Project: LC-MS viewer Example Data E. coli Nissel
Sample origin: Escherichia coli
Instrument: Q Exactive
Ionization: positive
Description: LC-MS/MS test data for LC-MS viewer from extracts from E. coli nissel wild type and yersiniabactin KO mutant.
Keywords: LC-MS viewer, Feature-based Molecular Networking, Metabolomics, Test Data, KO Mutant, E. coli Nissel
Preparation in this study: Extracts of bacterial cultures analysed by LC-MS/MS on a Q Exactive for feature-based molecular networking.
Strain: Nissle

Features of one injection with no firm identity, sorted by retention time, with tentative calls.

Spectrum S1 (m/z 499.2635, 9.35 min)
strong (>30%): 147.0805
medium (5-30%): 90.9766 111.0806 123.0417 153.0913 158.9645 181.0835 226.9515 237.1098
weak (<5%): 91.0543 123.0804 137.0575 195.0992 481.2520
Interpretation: By mass alone: 153.0913 C9H13O2+, 111.0806 C7H11O+.

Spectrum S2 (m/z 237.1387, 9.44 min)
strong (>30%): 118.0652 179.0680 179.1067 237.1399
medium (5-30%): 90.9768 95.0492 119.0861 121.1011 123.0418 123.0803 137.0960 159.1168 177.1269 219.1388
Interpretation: Best ion formula, uncertain: C16H17N2+.
Peaks:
118.0652 = C8H8N+
119.0861 = C9H11+
121.1011 = C9H13+
159.1168 = C12H15+ loss of C4H2N2
237.1399 = C16H17N2+ (precursor)
Structure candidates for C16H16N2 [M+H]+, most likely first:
1,2-di(1-phenylethylidene)hydrazine, CC(=NN=C(C)c1ccccc1)c1ccccc1 0.18
1-(2,3-dihydroindol-1-yl)-2,3-dihydroindole, c1ccc2c(c1)CCN2N1CCc2ccccc21 0.07
bis(3-methylbenzylidene)hydrazine, Cc1cccc(C=NN=Cc2cccc(C)c2)c1 0.03
other 0.72

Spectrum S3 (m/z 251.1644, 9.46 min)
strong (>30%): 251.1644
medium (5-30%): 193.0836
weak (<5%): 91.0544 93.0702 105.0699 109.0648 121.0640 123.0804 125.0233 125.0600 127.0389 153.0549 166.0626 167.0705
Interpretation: C15H23O3+; most likely C15H22O3 as [M+H]+. No structure assigned.

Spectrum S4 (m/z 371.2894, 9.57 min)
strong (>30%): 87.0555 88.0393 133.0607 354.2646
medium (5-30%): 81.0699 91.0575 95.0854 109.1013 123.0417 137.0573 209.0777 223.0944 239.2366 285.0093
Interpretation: Candidate ion formulas, none certain: C20H39N2O4+ 0.72. If right, neutral C20H38N2O4, [M+H]+. Under C20H39N2O4+: fragments: 354.2646 C20H36NO4+, 239.2366 C16H31O+, 133.0607 C4H9N2O3+, 109.1013 C8H13+, 95.0854 C7H11+, 88.0393 C3H6NO2+, 87.0555 C3H7N2O+, 81.0699 C6H9+.

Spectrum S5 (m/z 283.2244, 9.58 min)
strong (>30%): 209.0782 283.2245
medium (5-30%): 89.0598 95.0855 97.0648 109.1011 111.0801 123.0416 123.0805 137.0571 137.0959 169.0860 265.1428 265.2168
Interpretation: By mass alone: 89.0598 C4H9O2+. Possible markers: 89.0598 (polyethylene glycol unit).

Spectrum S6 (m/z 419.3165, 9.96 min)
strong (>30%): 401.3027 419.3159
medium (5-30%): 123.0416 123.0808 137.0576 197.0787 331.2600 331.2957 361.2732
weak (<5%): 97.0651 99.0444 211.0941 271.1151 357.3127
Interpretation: By mass alone: 123.0808 C8H11O+, 99.0444 C5H7O2+, 97.0651 C6H9O+.

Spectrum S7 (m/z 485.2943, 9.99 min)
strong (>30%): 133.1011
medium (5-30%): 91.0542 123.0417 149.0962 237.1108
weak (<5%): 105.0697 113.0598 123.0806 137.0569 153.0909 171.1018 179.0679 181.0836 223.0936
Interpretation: By mass alone: 149.0962 C10H13O+, 133.1011 C10H13+, 91.0542 C7H7+. Possible markers: 91.0542 (benzyl or tropylium).

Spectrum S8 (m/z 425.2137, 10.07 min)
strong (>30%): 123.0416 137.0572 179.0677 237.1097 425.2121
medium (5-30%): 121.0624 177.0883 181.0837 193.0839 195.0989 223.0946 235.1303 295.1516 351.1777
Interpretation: Candidate ion formulas, none certain: C20H34NaO8+ 0.10.

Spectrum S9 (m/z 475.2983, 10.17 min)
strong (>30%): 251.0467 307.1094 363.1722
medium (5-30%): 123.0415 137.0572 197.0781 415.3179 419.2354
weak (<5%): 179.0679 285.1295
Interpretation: [M+H]+ of C28H43O4P; best candidate, uncertain: bis(2,4-ditert-butylphenyl) hydrogen phosphate, CC(C)(C)c1ccc(OP(=O)(O)Oc2ccc(C(C)(C)C)cc2C(C)(C)C)c(C(C)(C)C)c1.
Peaks:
251.0467 = C12H12O4P+
307.1094 = C16H20O4P+
363.1722 = C20H28O4P+
419.2354 = C24H36O4P+ loss of C4H8
Structure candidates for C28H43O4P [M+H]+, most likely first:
bis(2,4-ditert-butylphenyl) hydrogen phosphate, CC(C)(C)c1ccc(OP(=O)(O)Oc2ccc(C(C)(C)C)cc2C(C)(C)C)c(C(C)(C)C)c1 0.57
other 0.43

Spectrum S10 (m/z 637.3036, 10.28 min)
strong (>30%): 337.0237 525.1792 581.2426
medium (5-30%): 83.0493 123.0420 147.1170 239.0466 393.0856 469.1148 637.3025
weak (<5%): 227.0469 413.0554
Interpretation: Best ion formula, uncertain: C33H51O8P2+.
Peaks:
83.0493 = C5H7O+
147.1170 = C11H15+
239.0466 = C11H12O4P+
337.0237 = C11H15O8P2+
393.0856 = C15H23O8P2+
525.1792 = C25H35O8P2+
581.2426 = C29H43O8P2+ loss of C4H8
637.3025 = C33H51O8P2+ (precursor)

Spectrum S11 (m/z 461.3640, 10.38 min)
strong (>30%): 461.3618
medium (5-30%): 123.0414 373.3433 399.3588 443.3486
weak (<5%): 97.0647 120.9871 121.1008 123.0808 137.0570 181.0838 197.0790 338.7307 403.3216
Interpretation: By mass alone: 123.0808 C8H11O+, 121.1008 C9H13+, 97.0647 C6H9O+.

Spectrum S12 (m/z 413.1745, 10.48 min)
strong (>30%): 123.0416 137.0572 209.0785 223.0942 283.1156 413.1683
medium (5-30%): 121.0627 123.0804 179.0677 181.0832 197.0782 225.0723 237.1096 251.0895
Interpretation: By mass alone: 123.0804 C8H11O+.

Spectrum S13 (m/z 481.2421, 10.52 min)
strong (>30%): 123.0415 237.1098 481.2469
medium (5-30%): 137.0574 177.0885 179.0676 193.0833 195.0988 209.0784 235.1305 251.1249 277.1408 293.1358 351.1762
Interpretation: Unassigned.

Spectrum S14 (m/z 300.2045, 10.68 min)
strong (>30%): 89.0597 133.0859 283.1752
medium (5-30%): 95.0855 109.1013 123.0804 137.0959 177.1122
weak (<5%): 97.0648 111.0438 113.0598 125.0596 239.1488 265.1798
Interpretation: By mass alone: 137.0959 C9H13O+, 123.0804 C8H11O+, 109.1013 C8H13+, 95.0855 C7H11+, 89.0597 C4H9O2+. Possible markers: 89.0597 (polyethylene glycol unit).

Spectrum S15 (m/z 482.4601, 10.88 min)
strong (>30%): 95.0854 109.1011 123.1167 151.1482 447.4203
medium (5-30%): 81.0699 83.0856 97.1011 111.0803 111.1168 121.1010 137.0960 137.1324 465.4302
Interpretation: By mass alone: 151.1482 C11H19+, 137.1324 C10H17+, 137.0960 C9H13O+, 123.1167 C9H15+, 121.1010 C9H13+, 111.1168 C8H15+, 111.0803 C7H11O+, 109.1011 C8H13+, 97.1011 C7H13+, 95.0854 C7H11+, 83.0856 C6H11+, 81.0699 C6H9+.

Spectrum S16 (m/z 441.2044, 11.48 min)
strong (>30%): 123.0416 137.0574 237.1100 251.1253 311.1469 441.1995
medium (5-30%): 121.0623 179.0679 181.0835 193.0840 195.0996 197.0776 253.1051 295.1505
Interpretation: Likely magnesium adduct ion: MgC17H34N2O8Na+.

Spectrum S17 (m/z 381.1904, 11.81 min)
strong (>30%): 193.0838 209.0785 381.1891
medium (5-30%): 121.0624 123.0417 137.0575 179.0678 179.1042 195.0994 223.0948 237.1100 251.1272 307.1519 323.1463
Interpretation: No confident match or formula.

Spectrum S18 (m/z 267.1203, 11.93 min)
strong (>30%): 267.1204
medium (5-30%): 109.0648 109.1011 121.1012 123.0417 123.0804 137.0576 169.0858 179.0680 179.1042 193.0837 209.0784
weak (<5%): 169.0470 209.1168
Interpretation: C12H20NaO5+; most likely C12H20O5 as [M+Na]+. No structure assigned.
Peaks:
109.0648 = C7H9O+
109.1011 = C8H13+
121.1012 = C9H13+
123.0417 = C5H8NaO2+
123.0804 = C8H11O+
137.0576 = C6H10NaO2+
169.0470 = C6H10NaO4+ loss of C6H10O
169.0858 = C9H13O3+ loss of C3H7NaO2
179.0680 = C8H12NaO3+ loss of C4H8O2
179.1042 = C9H16NaO2+ loss of C3H4O3
193.0837 = C9H14NaO3+ loss of C3H6O2
209.0784 = C9H14NaO4+ loss of C3H6O
209.1168 = C12H17O3+ loss of H3NaO2
267.1204 = C12H20NaO5+ (precursor)

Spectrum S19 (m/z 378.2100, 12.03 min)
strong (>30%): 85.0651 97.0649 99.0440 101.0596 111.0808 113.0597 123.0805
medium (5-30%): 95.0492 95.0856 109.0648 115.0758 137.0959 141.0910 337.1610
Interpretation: Candidate ion formulas, none certain: C21H32NO3S+ 0.89. If right, neutral C21H31NO3S, [M+H]+. Under C21H32NO3S+: fragments: 141.0910 C8H13O2+, 137.0959 C9H13O+, 123.0805 C8H11O+, 115.0758 C6H11O2+, 113.0597 C6H9O2+, 111.0808 C7H11O+, 109.0648 C7H9O+, 101.0596 C5H9O2+, 99.0440 C5H7O2+, 97.0649 C6H9O+, 95.0856 C7H11+, 95.0492 C6H7O+, 85.0651 C5H9O+.

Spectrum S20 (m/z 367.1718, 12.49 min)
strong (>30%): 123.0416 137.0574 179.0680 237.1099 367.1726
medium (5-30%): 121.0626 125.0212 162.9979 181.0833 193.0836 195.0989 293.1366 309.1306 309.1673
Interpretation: C17H28NaO7+; most likely C17H28O7 as [M+Na]+. No structure assigned.
Peaks:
121.0626 = C6H10NaO+
123.0416 = C5H8NaO2+
125.0212 = C4H6NaO3+
137.0574 = C6H10NaO2+
179.0680 = C8H12NaO3+
181.0833 = C8H14NaO3+
193.0836 = C9H14NaO3+
195.0989 = C9H16NaO3+
237.1099 = C11H18NaO4+
293.1366 = C14H22NaO5+ loss of C3H6O2
309.1306 = C14H22NaO6+ loss of C3H6O
309.1673 = C15H26NaO5+ loss of C2H2O2
367.1726 = C17H28NaO7+ (precursor)

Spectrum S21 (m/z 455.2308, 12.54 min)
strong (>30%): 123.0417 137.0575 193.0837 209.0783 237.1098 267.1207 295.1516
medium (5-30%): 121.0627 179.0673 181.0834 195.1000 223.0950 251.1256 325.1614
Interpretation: Not annotated.

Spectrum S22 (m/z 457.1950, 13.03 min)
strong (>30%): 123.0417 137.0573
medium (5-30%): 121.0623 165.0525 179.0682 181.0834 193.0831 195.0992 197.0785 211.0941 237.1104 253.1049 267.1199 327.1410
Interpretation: Candidate ion formulas, none certain: C22H30N2NaO7+ 0.18.

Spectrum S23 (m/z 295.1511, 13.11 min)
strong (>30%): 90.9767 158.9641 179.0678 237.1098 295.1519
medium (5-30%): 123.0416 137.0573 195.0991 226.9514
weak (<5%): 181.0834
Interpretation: Best ion formula, uncertain: C14H24NaO5+.

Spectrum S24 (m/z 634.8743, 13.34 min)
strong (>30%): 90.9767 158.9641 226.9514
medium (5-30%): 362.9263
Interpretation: Reads as inorganic or metal-containing ion.

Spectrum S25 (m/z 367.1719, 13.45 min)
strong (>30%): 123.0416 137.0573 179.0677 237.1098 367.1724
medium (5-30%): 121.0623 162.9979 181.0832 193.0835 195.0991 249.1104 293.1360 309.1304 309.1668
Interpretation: C17H28NaO7+; most likely C17H28O7 as [M+Na]+. No structure assigned.
Peaks:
121.0623 = C6H10NaO+
123.0416 = C5H8NaO2+
137.0573 = C6H10NaO2+
179.0677 = C8H12NaO3+
181.0832 = C8H14NaO3+
193.0835 = C9H14NaO3+
195.0991 = C9H16NaO3+
237.1098 = C11H18NaO4+
249.1104 = C12H18NaO4+
293.1360 = C14H22NaO5+ loss of C3H6O2
309.1304 = C14H22NaO6+ loss of C3H6O
309.1668 = C15H26NaO5+ loss of C2H2O2
367.1724 = C17H28NaO7+ (precursor)

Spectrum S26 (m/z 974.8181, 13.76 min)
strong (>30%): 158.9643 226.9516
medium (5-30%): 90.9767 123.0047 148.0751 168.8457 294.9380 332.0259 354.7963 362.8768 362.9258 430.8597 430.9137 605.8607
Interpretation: Likely salt cluster ion: C14H10O24F6Na13+.

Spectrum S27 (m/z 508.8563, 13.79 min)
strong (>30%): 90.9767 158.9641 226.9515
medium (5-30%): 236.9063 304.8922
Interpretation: Reads as inorganic or metal-containing ion.

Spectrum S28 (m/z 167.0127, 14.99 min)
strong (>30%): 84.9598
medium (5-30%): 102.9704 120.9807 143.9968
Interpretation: Likely calcium adduct ion: CaC5H7N2O2+.
